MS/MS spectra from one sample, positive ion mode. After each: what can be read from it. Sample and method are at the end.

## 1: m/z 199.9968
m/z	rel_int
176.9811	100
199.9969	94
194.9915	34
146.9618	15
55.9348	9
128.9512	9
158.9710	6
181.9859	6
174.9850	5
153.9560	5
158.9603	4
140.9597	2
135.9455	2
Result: Likely inorganic or metal-containing ion. Estimated probability 0.80. Elutes at 2.3 min.

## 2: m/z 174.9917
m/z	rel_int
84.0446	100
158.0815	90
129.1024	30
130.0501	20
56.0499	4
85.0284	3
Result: Likely calcium adduct ion: CaC4H7O5+. A better scan would help confirm this. Estimated probability 0.91. Elutes at 2.2 min.

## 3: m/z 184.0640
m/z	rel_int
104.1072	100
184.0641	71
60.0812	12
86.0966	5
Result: Likely choline sulfate, C[N+](C)(C)CCOS(=O)(=O)[O-] (C5H13NO4S, [M+H]+). Likely class: Organic sulfuric acids and derivatives. Estimated probability 0.82. Elutes at 1.4 min.
Possible structures for C5H13NO4S [M+H]+ (probability): choline sulfate, C[N+](C)(C)CCOS(=O)(=O)[O-] 0.82 | none of these 0.18
Assigned peaks: 60.0812: C3H10N+ protonated trimethylamine | 86.0966: C5H12N+ (H2O4S lost) | 104.1072: C5H14NO+ choline | 184.0641: C5H14NO4S+ (precursor)

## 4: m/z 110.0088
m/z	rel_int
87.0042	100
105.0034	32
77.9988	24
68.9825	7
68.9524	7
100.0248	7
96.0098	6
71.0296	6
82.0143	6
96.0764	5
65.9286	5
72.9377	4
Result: Likely magnesium adduct ion: MgC3H4NO2+. Estimated probability 0.67. Elutes at 1.6 min.

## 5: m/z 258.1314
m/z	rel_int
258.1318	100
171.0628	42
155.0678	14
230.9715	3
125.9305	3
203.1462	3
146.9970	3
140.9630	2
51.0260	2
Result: Tentative composition C10H21NNaO5+. Estimated probability 0.87. Elutes at 1.6 min.
Assigned peaks: 155.0678: C6H12NaO3+ | 171.0628: C6H12NaO4+ (C4H9NO lost) | 258.1318: C10H21NNaO5+ (precursor)

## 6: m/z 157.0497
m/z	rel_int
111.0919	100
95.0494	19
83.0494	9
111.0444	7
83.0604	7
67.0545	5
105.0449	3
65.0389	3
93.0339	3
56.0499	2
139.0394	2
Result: The ion is C7H9O4+. May be an in-source fragment. Much of the strong signal is not assigned to this ion. Elutes at 1.5 min.

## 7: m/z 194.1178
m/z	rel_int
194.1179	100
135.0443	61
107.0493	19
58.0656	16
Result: Tentatively (4-carboxyphenyl)methyl-trimethylazanium, C[N+](C)(C)Cc1ccc(C(=O)O)cc1 or a related isomer (C11H16NO2, [M]+). Estimated probability 0.52. Elutes at 1.7 min.
Possible structures for C11H16NO2 [M]+ (probability): (4-carboxyphenyl)methyl-trimethylazanium, C[N+](C)(C)Cc1ccc(C(=O)O)cc1 0.35 | (3-carboxyphenyl)methyl-trimethylazanium, C[N+](C)(C)Cc1cccc(C(=O)O)c1 0.06 | none of these 0.59
Assigned peaks: 58.0656: C3H8N+ | 107.0493: C7H7O+ (C4H9NO lost) | 135.0443: C8H7O2+ (C3H9N lost) | 194.1179: C11H16NO2+ (precursor)

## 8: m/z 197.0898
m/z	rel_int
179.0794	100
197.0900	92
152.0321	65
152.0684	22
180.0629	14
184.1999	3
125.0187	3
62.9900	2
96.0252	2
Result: [M+Na]+ of C7H14N2O3; probably Theanine, CCNC(=O)CCC(N)C(=O)O or a near isomer. Likely class: Carboxylic acids and derivatives. Estimated probability 0.83. Elutes at 1.5 min.
Possible structures for C7H14N2O3 [M+Na]+ (probability): Theanine, CCNC(=O)CCC(N)C(=O)O 0.45 | none of these 0.55
Assigned peaks: 152.0321: C5H7NNaO3+ (C2H7N lost) | 152.0684: C6H11NNaO2+ (CH3NO lost) | 179.0794: C7H12N2NaO2+ (H2O lost) | 180.0629: C7H11NNaO3+ (NH3 lost) | 197.0900: C7H14N2NaO3+ (precursor)

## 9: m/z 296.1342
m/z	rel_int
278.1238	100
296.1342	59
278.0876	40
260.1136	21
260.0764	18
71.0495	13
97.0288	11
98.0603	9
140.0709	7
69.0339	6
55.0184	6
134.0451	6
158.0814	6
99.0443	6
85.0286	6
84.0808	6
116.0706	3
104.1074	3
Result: Tentative composition C11H22NO8+. This ion alone may not settle the call. Estimated probability 0.88. Elutes at 1.4 min.
Assigned peaks: 55.0184: C3H3O+ | 69.0339: C4H5O+ | 71.0495: C4H7O+ | 84.0808: C5H10N+ | 85.0286: C4H5O2+ | 97.0288: C5H5O2+ | 98.0603: C5H8NO+ | 99.0443: C5H7O2+ | 134.0451: C4H8NO4+ | 140.0709: C7H10NO2+ | 158.0814: C7H12NO3+ | 260.1136: C11H18NO6+ (2 H2O lost) | 278.1238: C11H20NO7+ (H2O lost) | 296.1342: C11H22NO8+ (precursor)

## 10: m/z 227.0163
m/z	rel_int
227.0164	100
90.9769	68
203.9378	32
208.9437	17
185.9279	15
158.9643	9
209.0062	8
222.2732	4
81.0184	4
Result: Likely inorganic or metal-containing ion. Estimated probability 0.80. Elutes at 2.5 min.

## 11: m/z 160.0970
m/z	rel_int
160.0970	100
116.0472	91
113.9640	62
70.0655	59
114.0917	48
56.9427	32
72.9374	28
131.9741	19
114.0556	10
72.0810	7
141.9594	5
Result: Likely formula C7H13NO3 ([M+H]+, ion C7H14NO3+). Estimated probability 0.88. Elutes at 1.5 min.
Possible structures for C7H13NO3 [M+H]+ (probability): Medicanine, O=C(O)C1CCN1CCCO 0.42 | 1-(2-hydroxyethyl)pyrrolidine-2-carboxylic acid, O=C(O)C1CCCN1CCO 0.06 | 1-(1-hydroxyethyl)pyrrolidine-2-carboxylic acid, CC(O)N1CCCC1C(=O)O 0.05 | none of these 0.47
Assigned peaks: 70.0655: C4H8N+ (C3H6O3 lost) | 72.0810: C4H10N+ (C3H4O3 lost) | 114.0556: C5H8NO2+ (C2H6O lost) | 114.0917: C6H12NO+ (CH2O2 lost) | 160.0970: C7H14NO3+ (precursor)

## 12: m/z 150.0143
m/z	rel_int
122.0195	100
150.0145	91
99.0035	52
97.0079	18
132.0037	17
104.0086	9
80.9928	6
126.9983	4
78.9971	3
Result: Precursor loses H2O to 132.0037, CO to 122.0195. Elutes at 3.3 min.

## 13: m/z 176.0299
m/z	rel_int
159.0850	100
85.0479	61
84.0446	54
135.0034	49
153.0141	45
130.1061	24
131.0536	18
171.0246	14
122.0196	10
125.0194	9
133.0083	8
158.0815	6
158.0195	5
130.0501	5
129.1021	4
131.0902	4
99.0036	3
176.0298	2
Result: No confident match or formula. Elutes at 2.2 min.

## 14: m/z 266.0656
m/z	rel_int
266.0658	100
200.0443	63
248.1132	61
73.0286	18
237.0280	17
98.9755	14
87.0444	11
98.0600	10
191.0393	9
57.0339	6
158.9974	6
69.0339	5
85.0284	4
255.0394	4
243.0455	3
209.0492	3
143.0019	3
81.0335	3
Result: By mass alone: 98.0600 C5H8NO+, 87.0444 C4H7O2+, 85.0284 C4H5O2+, 73.0286 C3H5O2+, 69.0339 C4H5O+, 57.0339 C3H5O+. Elutes at 1.3 min.

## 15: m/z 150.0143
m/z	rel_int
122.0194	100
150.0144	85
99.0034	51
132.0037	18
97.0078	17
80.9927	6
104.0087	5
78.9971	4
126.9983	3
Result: Precursor loses H2O to 132.0037, CO to 122.0194. Elutes at 2.6 min.

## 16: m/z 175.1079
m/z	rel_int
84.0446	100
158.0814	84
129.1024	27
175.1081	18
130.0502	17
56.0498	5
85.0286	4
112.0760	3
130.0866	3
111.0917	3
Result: Likely Theanine, CCNC(=O)CCC(N)C(=O)O (C7H14N2O3, [M+H]+). Likely class: Carboxylic acids and derivatives. Estimated probability 0.88. Elutes at 1.5 min.
Possible structures for C7H14N2O3 [M+H]+ (probability): Theanine, CCNC(=O)CCC(N)C(=O)O 0.88 | none of these 0.12
Assigned peaks: 56.0498: C3H6N+ | 84.0446: C4H6NO+ (C3H9NO2 lost) | 129.1024: C6H13N2O+ (CH2O2 lost) | 130.0502: C5H8NO3+ (C2H7N lost) | 158.0814: C7H12NO3+ (NH3 lost) | 175.1081: C7H15N2O3+ (precursor)

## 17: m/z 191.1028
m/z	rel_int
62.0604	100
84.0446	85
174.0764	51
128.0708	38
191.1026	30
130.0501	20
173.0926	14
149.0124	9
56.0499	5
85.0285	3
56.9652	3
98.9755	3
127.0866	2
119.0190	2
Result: Tentatively n5-(2-hydroxyethyl)-l-glutamine, NC(CCC(=O)NCCO)C(=O)O (C7H14N2O4, [M+H]+). Likely class: Carboxylic acids and derivatives. Estimated probability 0.64. Elutes at 1.5 min.
Possible structures for C7H14N2O4 [M+H]+ (probability): n5-(2-hydroxyethyl)-l-glutamine, NC(CCC(=O)NCCO)C(=O)O 0.64 | 2-amino-5-(2-aminoethoxy)-5-oxopentanoic acid, NCCOC(=O)CCC(N)C(=O)O 0.12 | none of these 0.24
Assigned peaks: 56.0499: C3H6N+ | 62.0604: C2H8NO+ | 84.0446: C4H6NO+ | 128.0708: C6H10NO2+ (CH5NO2 lost) | 130.0501: C5H8NO3+ (C2H7NO lost) | 173.0926: C7H13N2O3+ (H2O lost) | 174.0764: C7H12NO4+ (NH3 lost) | 191.1026: C7H15N2O4+ (precursor)

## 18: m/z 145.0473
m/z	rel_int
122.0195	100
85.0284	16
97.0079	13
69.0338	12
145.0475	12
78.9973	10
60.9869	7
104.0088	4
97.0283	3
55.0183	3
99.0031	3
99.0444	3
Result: The ion is C4H10NaO4+. Much of the strong signal is not assigned to this ion. Elutes at 1.4 min.

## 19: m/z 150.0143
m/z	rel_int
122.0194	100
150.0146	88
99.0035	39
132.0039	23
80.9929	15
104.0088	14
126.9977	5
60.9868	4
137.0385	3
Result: Precursor loses H2O to 132.0039, CO to 122.0194, CH2O2 to 104.0088. Elutes at 2.0 min.

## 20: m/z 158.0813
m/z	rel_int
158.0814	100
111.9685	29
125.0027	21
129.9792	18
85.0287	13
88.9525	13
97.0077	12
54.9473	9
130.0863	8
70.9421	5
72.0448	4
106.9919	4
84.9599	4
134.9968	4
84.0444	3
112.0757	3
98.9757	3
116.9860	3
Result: The ion is C7H12NO3+. A better scan would help confirm this. Elutes at 1.8 min.

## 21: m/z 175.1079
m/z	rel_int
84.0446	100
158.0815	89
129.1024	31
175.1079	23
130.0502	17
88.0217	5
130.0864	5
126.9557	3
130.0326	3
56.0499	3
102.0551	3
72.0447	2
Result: Likely Theanine, CCNC(=O)CCC(N)C(=O)O (C7H14N2O3, [M+H]+). Likely class: Carboxylic acids and derivatives. Estimated probability 0.88. Elutes at 1.9 min.
Possible structures for C7H14N2O3 [M+H]+ (probability): Theanine, CCNC(=O)CCC(N)C(=O)O 0.88 | none of these 0.12
Assigned peaks: 84.0446: C4H6NO+ (C3H9NO2 lost) | 129.1024: C6H13N2O+ (CH2O2 lost) | 130.0502: C5H8NO3+ (C2H7N lost) | 130.0864: C6H12NO2+ (CH3NO lost) | 158.0815: C7H12NO3+ (NH3 lost) | 175.1079: C7H15N2O3+ (precursor)

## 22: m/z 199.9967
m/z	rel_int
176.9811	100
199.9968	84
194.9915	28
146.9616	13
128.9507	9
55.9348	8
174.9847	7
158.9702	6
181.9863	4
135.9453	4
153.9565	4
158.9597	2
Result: Likely inorganic or metal-containing ion. Estimated probability 0.80. Elutes at 3.1 min.

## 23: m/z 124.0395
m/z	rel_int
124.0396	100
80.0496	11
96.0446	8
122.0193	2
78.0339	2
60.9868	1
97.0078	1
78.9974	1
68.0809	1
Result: Likely nicotinic acid, O=C(O)c1cccnc1 (C6H5NO2, [M+H]+). Likely class: Pyridines and derivatives. Estimated probability 0.72. Elutes at 2.2 min.
Possible structures for C6H5NO2 [M+H]+ (probability): nicotinic acid, O=C(O)c1cccnc1 0.72 | Isonicotinic acid, O=C(O)c1ccncc1 0.07 | 1,4-dihydrofuro[3,4-b]pyrrol-6-one, O=C1OCc2cc[nH]c21 0.03 | none of these 0.18
Assigned peaks: 78.0339: C5H4N+ (CH2O2 lost) | 80.0496: C5H6N+ (CO2 lost) | 96.0446: C5H6NO+ (CO lost) | 124.0396: C6H6NO2+ (precursor)

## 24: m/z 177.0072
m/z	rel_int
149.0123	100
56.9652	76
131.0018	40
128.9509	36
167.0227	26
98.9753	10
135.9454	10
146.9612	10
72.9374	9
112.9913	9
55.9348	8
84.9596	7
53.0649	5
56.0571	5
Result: Likely inorganic or metal-containing ion. Estimated probability 0.80. Elutes at 1.5 min.

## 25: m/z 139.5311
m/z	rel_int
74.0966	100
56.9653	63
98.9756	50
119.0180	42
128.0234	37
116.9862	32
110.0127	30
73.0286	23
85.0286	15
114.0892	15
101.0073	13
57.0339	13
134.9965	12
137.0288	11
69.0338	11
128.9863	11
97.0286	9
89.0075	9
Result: Not annotated. Elutes at 1.4 min.

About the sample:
Sample origin: Camellia sinensis
Acquired on: Thermo Q-Exactive Focus
Study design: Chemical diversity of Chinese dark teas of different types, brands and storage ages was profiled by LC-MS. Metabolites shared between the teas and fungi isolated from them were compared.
Material: dark tea leaves
Factory: Hunan Baishaxi Tea Factory Co. Ltd
Time: 1 years storage
Treatment: Dark brick tea
Dataset: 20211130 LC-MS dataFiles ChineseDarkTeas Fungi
Keywords: Chinese dark teas, fungi
